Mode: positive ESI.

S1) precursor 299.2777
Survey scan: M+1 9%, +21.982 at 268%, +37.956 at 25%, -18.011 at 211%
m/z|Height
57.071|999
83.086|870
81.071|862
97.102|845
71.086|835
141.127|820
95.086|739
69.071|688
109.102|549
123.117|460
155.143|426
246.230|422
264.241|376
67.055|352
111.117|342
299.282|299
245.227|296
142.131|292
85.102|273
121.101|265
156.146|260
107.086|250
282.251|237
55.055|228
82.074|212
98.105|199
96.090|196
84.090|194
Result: Neutral losses: NH3 to 282.251, H2O + NH3 to 264.241. Fragments with one fitting formula: 111.117 C8H15+, 97.102 C7H13+, 95.086 C7H11+, 85.102 C6H13+, 83.086 C6H11+, 81.071 C6H9+, 71.086 C5H11+, 69.071 C5H9+, 67.055 C5H7+, 57.071 C4H9+, 55.055 C4H7+. Retention 2.4 min.

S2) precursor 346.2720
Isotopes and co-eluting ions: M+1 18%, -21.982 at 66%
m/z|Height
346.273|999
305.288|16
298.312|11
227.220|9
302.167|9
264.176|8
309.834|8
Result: The ion is C20H37NNaO2+. This ion alone may not settle the call. Retention 2.4 min.

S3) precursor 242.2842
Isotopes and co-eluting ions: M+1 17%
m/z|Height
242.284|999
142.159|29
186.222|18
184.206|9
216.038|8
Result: Likely Tetrabutylammonium, CCCC[N+](CCCC)(CCCC)CCCC (C16H36N, [M]+). Class: Organonitrogen compounds. (p = 0.71). Retention 2.4 min.
Ranked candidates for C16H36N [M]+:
Tetrabutylammonium, CCCC[N+](CCCC)(CCCC)CCCC, p=71%
dibutyl-ethyl-hexylazanium, CCCCCC[N+](CC)(CCCC)CCCC, p=4%
dibutyl-bis(2-methylpropyl)azanium, CCCC[N+](CCCC)(CC(C)C)CC(C)C, p=4%
tributyl(2-methylpropyl)azanium, CCCC[N+](CCCC)(CCCC)CC(C)C, p=3%
other, p=18%
Peaks:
142.159 C9H20N+ (C7H16 lost)
184.206 C12H26N+ (C4H10 lost)
186.222 C12H28N+ (C4H8 lost)
242.284 precursor

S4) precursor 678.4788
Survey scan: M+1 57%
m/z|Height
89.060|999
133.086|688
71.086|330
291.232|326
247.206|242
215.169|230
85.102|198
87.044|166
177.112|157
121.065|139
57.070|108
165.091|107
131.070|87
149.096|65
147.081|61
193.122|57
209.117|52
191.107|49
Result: [M+NH4]+ of C35H64O11; a weak lead is CC(C)CCCCCCc1ccc(OCCOCCOCCOCCOCCOCCOCCOCCOCCOCCO)cc1 or something close to it. Class: Phenol ethers. (p = 0.52). Retention 2.4 min.
Ranked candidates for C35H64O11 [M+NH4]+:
CCCCCCCCCc1ccc(OCCOCCOCCOCCOCCOCCOCCOCCOCCOCCO)cc1, p=29%
CCCCCCC(C)(C)c1ccc(OCCOCCOCCOCCOCCOCCOCCOCCOCCOCCO)cc1, p=14%
CC(C)C(C)CC(C)(C)c1ccc(OCCOCCOCCOCCOCCOCCOCCOCCOCCOCCO)cc1, p=6%
CC(C)CCCCCCc1ccc(OCCOCCOCCOCCOCCOCCOCCOCCOCCOCCO)cc1, p=3%
other, p=48%
Peaks:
57.070 C4H9+
71.086 C5H11+
85.102 C6H13+
87.044 C4H7O2+
89.060 C4H9O2+
121.065 C8H9O+
131.070 C6H11O3+
133.086 C6H13O3+
147.081 C10H11O+
149.096 C10H13O+
165.091 C10H13O2+
191.107 C12H15O2+
193.122 C12H17O2+
209.117 C12H17O3+
247.206 C17H27O+
291.232 C19H31O2+

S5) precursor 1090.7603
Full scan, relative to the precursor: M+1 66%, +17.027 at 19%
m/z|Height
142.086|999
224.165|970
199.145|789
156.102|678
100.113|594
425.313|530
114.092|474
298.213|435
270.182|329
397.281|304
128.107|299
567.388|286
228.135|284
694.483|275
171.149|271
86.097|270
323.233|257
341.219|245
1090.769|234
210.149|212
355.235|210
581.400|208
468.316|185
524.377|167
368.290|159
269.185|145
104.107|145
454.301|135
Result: C55H100N11O11+; most likely C55H99N11O11 as [M+H]+. No structure assigned. (p = 0.78). Retention 2.4 min.
Ranked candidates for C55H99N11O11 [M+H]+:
CCC1NC(=O)CN(C)C(=O)C(C(C)C)N(C)C(=O)C(CC(C)C)N(C)C(=O)C(CC(C)C)N(C)C(=O)C(C)NC(=O)C(C)NC(=O)C(CC(C)C)N(C)C(=O)C(C(C)C)NC(=O)C(CC(C)C)N(C)C(=O)CN(C)C1=O, p=17%
other, p=83%
Peaks:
86.097 C5H12N+
100.113 C6H14N+
104.107 C5H14NO+
114.092 C6H12NO+
128.107 C7H14NO+
142.086 C7H12NO2+
156.102 C8H14NO2+
171.149 C9H19N2O+
199.145 C10H19N2O2+
210.149 C12H20NO2+
224.165 C13H22NO2+
228.135 C10H18N3O3+
269.185 C10H21N8O+
270.182 C13H24N3O3+
298.213 C15H28N3O3+
1090.769 precursor

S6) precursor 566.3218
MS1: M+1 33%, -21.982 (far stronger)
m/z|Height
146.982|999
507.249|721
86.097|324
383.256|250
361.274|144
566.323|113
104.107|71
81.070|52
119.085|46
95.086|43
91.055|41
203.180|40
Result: C28H50NNaO7P+; most likely C28H50NO7P as [M+Na]+. No structure assigned. (p = 0.97). Retention 2.5 min.
Peaks:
81.070 C6H9+
86.097 C5H12N+
91.055 C7H7+
95.086 C7H11+
104.107 C5H14NO+
119.085 C9H11+
146.982 C2H5NaO4P+
203.180 C15H23+
507.249 C25H41NaO7P+ (C3H9N lost)
566.323 precursor

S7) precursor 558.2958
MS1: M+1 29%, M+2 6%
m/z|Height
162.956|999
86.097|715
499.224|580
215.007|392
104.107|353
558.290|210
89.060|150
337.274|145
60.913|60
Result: Probably LPC 18:2, C26H50NO7P, as [M+K]+. (p = 0.77). Retention 2.5 min.
Peaks:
86.097 C5H12N+
104.107 C5H14NO+
162.956 C2H5KO4P+
337.274 C21H37O3+
499.224 C23H41KO7P+ (C3H9N lost)

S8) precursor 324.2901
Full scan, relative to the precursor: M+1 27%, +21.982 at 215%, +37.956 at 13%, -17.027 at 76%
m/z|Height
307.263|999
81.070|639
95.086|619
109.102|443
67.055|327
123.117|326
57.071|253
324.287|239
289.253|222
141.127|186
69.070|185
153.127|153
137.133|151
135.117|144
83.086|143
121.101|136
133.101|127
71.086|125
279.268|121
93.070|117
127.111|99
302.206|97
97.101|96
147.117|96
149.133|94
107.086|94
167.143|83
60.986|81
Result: C20H38NO2+; most likely C20H34O2 as [M+NH4]+. No structure assigned. (p = 0.84). Retention 2.5 min.
Peaks:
57.071 C4H9+
67.055 C5H7+
69.070 C5H9+
71.086 C5H11+
81.070 C6H9+
83.086 C6H11+
93.070 C7H9+
95.086 C7H11+
97.101 C7H13+
107.086 C8H11+
109.102 C8H13+
121.101 C9H13+
123.117 C9H15+
127.111 C8H15O+ (C12H23NO lost)
133.101 C10H13+ (C10H25NO2 lost)
135.117 C10H15+ (C10H23NO2 lost)
137.133 C10H17+ (C10H21NO2 lost)
141.127 C9H17O+ (C11H21NO lost)
147.117 C11H15+ (C9H23NO2 lost)
149.133 C11H17+ (C9H21NO2 lost)
153.127 C10H17O+ (C10H21NO lost)
289.253 C20H33O+ (H2O + NH3 lost)
307.263 C20H35O2+ (NH3 lost)

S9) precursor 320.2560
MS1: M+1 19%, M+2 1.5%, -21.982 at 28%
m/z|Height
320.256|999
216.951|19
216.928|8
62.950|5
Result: The ion is C18H35NNaO2+. This ion alone may not settle the call. Retention 2.5 min.

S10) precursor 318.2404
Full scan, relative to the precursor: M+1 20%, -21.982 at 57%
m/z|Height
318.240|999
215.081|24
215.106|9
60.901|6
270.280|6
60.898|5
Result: The ion is C18H33NNaO2+. This ion alone may not settle the call. Retention 2.5 min.

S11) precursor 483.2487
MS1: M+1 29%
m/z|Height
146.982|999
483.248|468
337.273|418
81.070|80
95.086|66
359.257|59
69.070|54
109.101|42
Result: Tentative composition C23H41NaO7P+. This ion alone may not settle the call. (p = 0.89). Retention 2.5 min.
Peaks:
69.070 C5H9+
81.070 C6H9+
95.086 C7H11+
109.101 C8H13+
146.982 C2H5NaO4P+
337.273 C19H38NaO3+ (C4H3O4P lost)
359.257 C21H36NaO3+ (C2H5O4P lost)
483.248 precursor

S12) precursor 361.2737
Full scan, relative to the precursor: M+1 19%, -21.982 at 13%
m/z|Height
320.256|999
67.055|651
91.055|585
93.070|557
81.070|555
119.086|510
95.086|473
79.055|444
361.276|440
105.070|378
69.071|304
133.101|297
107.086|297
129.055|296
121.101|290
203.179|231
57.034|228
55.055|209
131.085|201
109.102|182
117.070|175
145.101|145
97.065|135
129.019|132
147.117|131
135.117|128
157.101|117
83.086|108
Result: The ion is C23H37O3+. (p = 1.00). Retention 2.6 min.
Peaks:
55.055 C4H7+
57.034 C3H5O+
67.055 C5H7+
69.071 C5H9+
79.055 C6H7+
81.070 C6H9+
83.086 C6H11+
91.055 C7H7+
93.070 C7H9+
95.086 C7H11+
97.065 C6H9O+
105.070 C8H9+
107.086 C8H11+
109.102 C8H13+
117.070 C9H9+
119.086 C9H11+
121.101 C9H13+
129.055 C6H9O3+
131.085 C10H11+
133.101 C10H13+
135.117 C10H15+
145.101 C11H13+
147.117 C11H15+
157.101 C12H13+
361.276 precursor

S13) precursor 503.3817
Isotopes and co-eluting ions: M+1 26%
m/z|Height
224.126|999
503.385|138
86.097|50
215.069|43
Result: Tentative formulas, best first: C28H52N2NaO4+ (84% of fragment height). Retention 2.6 min.

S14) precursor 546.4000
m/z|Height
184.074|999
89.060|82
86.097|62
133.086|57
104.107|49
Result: Fragments with one fitting formula: 89.060 C4H9O2+, 86.097 C5H12N+. The spectrum may be mixed. Retention 2.6 min.

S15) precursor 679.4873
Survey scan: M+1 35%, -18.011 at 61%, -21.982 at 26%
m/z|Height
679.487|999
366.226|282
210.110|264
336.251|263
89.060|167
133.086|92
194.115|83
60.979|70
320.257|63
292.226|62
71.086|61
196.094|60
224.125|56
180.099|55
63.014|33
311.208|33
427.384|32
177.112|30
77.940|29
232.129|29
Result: Fragments with one fitting formula: 89.060 C4H9O2+, 71.086 C5H11+. Possible markers: 89.060 (polyethylene glycol unit). Retention 2.6 min.

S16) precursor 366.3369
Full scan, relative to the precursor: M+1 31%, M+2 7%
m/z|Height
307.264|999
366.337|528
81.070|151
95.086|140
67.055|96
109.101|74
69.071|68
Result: Tentatively the lipid FA 18:2 ester of choline (C23H44NO2, [M]+). (p = 0.64). Retention 2.7 min.
Peaks:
67.055 C5H7+
69.071 C5H9+
81.070 C6H9+
95.086 C7H11+
109.101 C8H13+
307.264 C20H35O2+ (C3H9N lost)
366.337 precursor

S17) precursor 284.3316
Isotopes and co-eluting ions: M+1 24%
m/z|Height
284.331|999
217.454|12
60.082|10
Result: The ion is C19H42N+. This scan alone may not settle the call. Retention 2.7 min.

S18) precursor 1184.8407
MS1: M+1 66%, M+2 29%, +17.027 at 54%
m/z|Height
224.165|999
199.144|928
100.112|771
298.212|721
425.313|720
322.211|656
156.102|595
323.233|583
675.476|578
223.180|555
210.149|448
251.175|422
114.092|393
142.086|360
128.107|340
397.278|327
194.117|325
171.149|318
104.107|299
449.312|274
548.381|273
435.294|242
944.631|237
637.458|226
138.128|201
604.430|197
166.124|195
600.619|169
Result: [M+H]+ of C62H109N11O11; a weak lead is CC=CCC(C)C=C1C(=O)NC(CC)C(=O)N(C)CC(=O)N(C)C(CC(C)C)C(=O)NC(C(C)C)C(=O)N(C)C(CC(C)C)C(=O)NC(C)C(=O)NC(C)C(=O)N(C)C(CC(C)C)C(=O)N(C)C(CC(C)C)C(=O)N(C)C(C(C)C)C(=O)N1C or something close to it. (p = 0.52). Retention 2.7 min.
Ranked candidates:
CC=CCC(C)C=C1C(=O)NC(CC)C(=O)N(C)CC(=O)N(C)C(CC(C)C)C(=O)NC(C(C)C)C(=O)N(C)C(CC(C)C)C(=O)NC(C)C(=O)NC(C)C(=O)N(C)C(CC(C)C)C(=O)N(C)C(CC(C)C)C(=O)N(C)C(C(C)C)C(=O)N1C as [M+H]+, p=21%
CC=CCC(C)C1CC(C)C2C(=O)N(C)C1C(=O)NC(CC)C(=O)N(C)CC(=O)N(C)C(CC(C)C)C(=O)NC(C(C)C)C(=O)N(C)C(CC(C)C)C(=O)NC(C)C(=O)NC(C)C(=O)N(C)C(CC(C)C)C(=O)N(C)C(CC(C)C)C(=O)N2C as [M+H]+, p=5%
Isocyclosporin A, CC=CCC(C)C1OC(=O)C(C(C)C)N(C)C(=O)C(CC(C)C)N(C)C(=O)C(CC(C)C)N(C)C(=O)C(C)NC(=O)C(C)NC(=O)C(CC(C)C)N(C)C(=O)C(C(C)C)NC(=O)C(CC(C)C)N(C)C(=O)CN(C)C(=O)C(CC)NC(=O)C1NC as [M+H-H2O]+, p=3%
other, p=71%
Peaks:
100.112 C6H14N+
104.107 C5H14NO+
114.092 C6H12NO+
128.107 C7H14NO+
138.128 C9H16N+
142.086 C7H12NO2+
156.102 C8H14NO2+
166.124 C10H16NO+
171.149 C9H19N2O+
210.149 C12H20NO2+
223.180 C11H21N5+•
224.165 C13H22NO2+
251.175 C10H19N8+
323.233 C18H31N2O3+
397.278 C15H37N6O6+

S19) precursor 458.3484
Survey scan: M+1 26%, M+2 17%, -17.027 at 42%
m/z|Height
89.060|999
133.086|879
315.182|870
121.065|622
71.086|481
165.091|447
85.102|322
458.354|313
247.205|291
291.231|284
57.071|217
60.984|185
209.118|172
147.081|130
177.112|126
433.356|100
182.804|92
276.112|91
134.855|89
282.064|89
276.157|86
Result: [M+NH4]+ of C25H44O6; a weak lead is CCCCCCCCCc1ccc(OCCOCCOCCOCCOCCO)cc1 or something close to it. Class: Benzene and substituted derivatives. (p = 0.51). Retention 2.8 min.
Ranked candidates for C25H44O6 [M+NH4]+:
CCCCCCC(C)(C)c1ccc(OCCOCCOCCOCCOCCO)cc1, p=28%
CCCCCCCCCc1ccc(OCCOCCOCCOCCOCCO)cc1, p=14%
other, p=58%
Peaks:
57.071 C4H9+
71.086 C5H11+
85.102 C6H13+
121.065 C8H9O+
147.081 C10H11O+
165.091 C10H13O2+
209.118 C12H17O3+
247.205 C17H27O+
315.182 C16H27O6+ (C9H21N lost)
458.354 precursor

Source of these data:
Species: Mus musculus
Acquired on: Thermo Q Exactive HF-X Orbitrap
Sample: genotype: wild type; method: reversed phase C18 lipidomics, positive/negative switching; extract: water/methanol/MTBE liquid-liquid partition; material: liver; strain: C57BL/6J; experimental factor(s): p53 +/+
Data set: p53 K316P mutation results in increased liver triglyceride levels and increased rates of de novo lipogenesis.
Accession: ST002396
